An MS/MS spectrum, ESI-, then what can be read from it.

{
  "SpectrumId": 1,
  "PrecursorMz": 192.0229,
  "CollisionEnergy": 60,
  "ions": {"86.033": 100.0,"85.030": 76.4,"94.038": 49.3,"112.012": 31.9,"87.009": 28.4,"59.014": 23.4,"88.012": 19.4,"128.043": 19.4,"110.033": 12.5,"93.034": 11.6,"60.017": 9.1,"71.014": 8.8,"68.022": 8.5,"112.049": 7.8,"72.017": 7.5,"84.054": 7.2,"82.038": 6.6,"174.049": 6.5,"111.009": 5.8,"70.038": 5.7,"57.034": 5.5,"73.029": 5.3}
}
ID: Ion formula C6H7O7-; adduct and structure open. What was isolated is the M+1 isotope of that ion. The spectrum may be mixed. Eluted at 0.6 min.

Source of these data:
Organism or sample type: Quercus ilex
Instrument: Thermo Q Exactive Orbitrap
Study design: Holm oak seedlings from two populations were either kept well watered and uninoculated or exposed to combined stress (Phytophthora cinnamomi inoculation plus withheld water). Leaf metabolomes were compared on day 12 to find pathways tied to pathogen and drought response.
Method: negative mode
Treatment: control (watered, not inoculated)
Time: day 12
Material: leaf
Sample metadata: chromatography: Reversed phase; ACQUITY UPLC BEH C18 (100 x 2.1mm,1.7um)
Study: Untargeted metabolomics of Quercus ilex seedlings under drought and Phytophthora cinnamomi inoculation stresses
